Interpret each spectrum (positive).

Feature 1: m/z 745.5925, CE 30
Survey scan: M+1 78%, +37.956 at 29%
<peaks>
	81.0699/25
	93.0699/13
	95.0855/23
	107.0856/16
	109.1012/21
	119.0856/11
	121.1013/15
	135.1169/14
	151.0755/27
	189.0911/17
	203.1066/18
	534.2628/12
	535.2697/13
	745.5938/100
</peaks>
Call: Formula candidates: C53H77O2+ (score 0.50, explains 91%); C41H81N2O9+ (score 0.21, explains 91%). The first would be C53H76O2 as [M+H]+. Assuming C53H77O2+: fragments: 203.1066 C13H15O2+, 189.0911 C12H13O2+, 151.0755 C9H11O2+, 135.1169 C10H15+, 121.1013 C9H13+, 119.0856 C9H11+, 109.1012 C8H13+, 107.0856 C8H11+, 95.0855 C7H11+, 93.0699 C7H9+, 81.0699 C6H9+. Observed at 342 s.

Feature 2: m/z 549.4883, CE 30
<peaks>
	67.0543/9 <C5H7+>
	69.0699/27 <C5H9+>
	71.0856/20 <C5H11+>
	81.0699/21 <C6H9+>
	83.0855/31 <C6H11+>
	85.1011/12 <C6H13+>
	95.0855/24 <C7H11+>
	97.1012/26 <C7H13+>
	109.1011/16 <C8H13+>
	111.1170/9 <C8H15+>
	121.1013/7 <C9H13+>
	123.1169/9 <C9H15+>
	521.2549/11
	549.4908/100 <precursor>
</peaks>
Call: The ion is C35H65O4+. A better scan would help confirm this. The spectrum may be mixed. Observed at 343 s.

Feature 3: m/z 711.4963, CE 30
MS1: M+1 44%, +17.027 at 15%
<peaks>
	81.0699/17 <C6H9+>
	83.0855/4
	93.0700/5 <C7H9+>
	95.0856/14 <C7H11+>
	102.1278/34
	109.1012/8 <C8H13+>
	121.1010/3
	123.1168/4 <C9H15+>
	169.0262/6 <C4H10O5P+>
	263.2377/5 <C18H31O+>
	337.2747/8 <C21H37O3+>
	598.4923/5
	599.5035/100 <C39H67O4+>
	600.5067/22
</peaks>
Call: Likely CCCCCC=CCC=CCCCCCCCC(=O)OCC(COP(=O)(O)OC)OC(=O)CCCCCCCC=CCC=CCCCCC or a close isomer (C40H71O8P, [M+H]+). Observed at 344 s.
Possible structures for C40H71O8P [M+H]+ (probability): CCCCCC=CCC=CCCCCCCCC(=O)OCC(COP(=O)(O)OC)OC(=O)CCCCCCCC=CCC=CCCCCC 21% | not listed 79%

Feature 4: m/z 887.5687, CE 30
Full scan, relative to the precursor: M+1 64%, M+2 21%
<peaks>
	459.2181/3
	473.2332/2
	515.2449/2
	533.2551/8 <C33H33N4O3+>
	534.2595/2
	575.2650/4 <C35H35N4O4+>
	592.2684/2 <C37H38NO6+>
	593.2756/9 <C35H37N4O5+>
	594.2800/2
	809.5378/3 <C53H69N4O3+>
	827.5477/12 <C53H71N4O4+>
	828.5507/4
	869.5518/4
	887.5670/100 <precursor>
</peaks>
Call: Best ion formula, uncertain: C55H75N4O6+. Observed at 345 s.

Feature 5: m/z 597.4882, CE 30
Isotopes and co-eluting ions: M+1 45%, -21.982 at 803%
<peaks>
	67.0543/28 <C5H7+>
	69.0700/8 <C5H9+>
	79.0542/13 <C6H7+>
	81.0699/34 <C6H9+>
	93.0699/21 <C7H9+>
	95.0855/29 <C7H11+>
	107.0856/13 <C8H11+>
	109.1012/15 <C8H13+>
	119.0856/8 <C9H11+>
	121.1012/14 <C9H13+>
	123.1169/7 <C9H15+>
	133.1011/7 <C10H13+>
	135.1168/10 <C10H15+>
	597.4879/100 <precursor>
</peaks>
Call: Best ion formula, uncertain: C39H65O4+. Observed at 347 s.

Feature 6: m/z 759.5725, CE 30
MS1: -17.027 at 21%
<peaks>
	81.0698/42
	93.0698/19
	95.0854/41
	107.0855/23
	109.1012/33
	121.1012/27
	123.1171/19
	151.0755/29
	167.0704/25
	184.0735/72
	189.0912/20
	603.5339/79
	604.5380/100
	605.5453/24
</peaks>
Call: Ion C42H81NO8P+, likely [M+H]+ of C42H80NO8P; structure open. Likely class: Glycerophospholipids. What was isolated is the M+1 isotope of that ion. Observed at 349 s.

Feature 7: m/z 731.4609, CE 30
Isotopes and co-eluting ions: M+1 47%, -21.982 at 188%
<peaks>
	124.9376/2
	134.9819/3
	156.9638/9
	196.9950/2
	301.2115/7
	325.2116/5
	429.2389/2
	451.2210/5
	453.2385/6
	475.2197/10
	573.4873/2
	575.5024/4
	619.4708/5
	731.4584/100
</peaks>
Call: No confident match or formula. Observed at 355 s.

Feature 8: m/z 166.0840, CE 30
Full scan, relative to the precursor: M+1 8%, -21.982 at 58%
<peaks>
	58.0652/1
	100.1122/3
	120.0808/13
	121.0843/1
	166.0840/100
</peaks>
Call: The ion is C7H13NNaO2+. This ion alone may not settle the call. Observed at 355 s.

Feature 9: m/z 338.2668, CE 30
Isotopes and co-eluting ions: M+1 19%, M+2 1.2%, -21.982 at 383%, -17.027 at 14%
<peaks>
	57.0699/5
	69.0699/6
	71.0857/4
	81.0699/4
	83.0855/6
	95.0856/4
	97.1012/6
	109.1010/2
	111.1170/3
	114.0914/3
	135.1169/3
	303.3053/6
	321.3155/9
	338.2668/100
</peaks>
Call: Small ions: 135.1169 C10H15+, 114.0914 C6H12NO+, 111.1170 C8H15+, 109.1010 C8H13+, 97.1012 C7H13+, 95.0856 C7H11+, 83.0855 C6H11+, 81.0699 C6H9+, 71.0857 C5H11+, 69.0699 C5H9+, 57.0699 C4H9+. Observed at 356 s.

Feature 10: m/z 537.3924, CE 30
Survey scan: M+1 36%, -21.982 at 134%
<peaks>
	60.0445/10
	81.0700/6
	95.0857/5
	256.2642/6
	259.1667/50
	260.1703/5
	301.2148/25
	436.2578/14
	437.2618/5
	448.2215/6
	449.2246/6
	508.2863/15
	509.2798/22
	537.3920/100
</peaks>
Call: Small ions: 95.0857 C7H11+, 81.0700 C6H9+, 60.0445 C2H6NO+. Observed at 356 s.

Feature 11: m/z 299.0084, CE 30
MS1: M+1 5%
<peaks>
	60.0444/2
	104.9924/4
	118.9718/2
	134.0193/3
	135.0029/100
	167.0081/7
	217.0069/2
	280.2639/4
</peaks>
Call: Unknown. Observed at 357 s.

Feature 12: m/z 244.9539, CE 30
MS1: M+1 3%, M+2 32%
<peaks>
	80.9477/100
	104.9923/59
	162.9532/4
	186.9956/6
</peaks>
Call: Likely inorganic or metal-containing ion. Observed at 357 s.

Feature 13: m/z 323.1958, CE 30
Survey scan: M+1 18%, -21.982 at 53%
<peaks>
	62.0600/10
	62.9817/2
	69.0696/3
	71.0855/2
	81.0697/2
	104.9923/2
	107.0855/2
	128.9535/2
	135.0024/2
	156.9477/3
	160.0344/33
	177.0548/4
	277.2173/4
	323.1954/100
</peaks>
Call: Small ions: 107.0855 C8H11+, 81.0697 C6H9+, 71.0855 C5H11+, 69.0696 C5H9+, 62.0600 C2H8NO+. Observed at 357 s.

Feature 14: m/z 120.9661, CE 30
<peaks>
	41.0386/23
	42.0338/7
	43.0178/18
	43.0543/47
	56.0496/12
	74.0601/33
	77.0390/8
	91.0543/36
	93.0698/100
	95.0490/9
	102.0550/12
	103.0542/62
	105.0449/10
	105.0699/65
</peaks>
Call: Not annotated. The spectrum may be mixed. Observed at 360 s.

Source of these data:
Organism or sample type: Medicago sativa (alfalfa silage)
MS platform: Thermo Orbitrap Exploris 120
Study design: Alfalfa silage was prepared with or without a Lactiplantibacillus plantarum BX62 inoculant and analysed by untargeted metabolomics. The study asks whether inoculation changes silage flavonoid content, which is linked to higher milk fat in goats fed the silage.
Sample: material: alfalfa silage; treatment: no inoculation (water spray control); method: positive mode; factor: No inoculation; chromatography: Reversed phase; Phenomenex Kinetex HILIC (50 x 2.1 mm, 2.6 μm)
Dataset: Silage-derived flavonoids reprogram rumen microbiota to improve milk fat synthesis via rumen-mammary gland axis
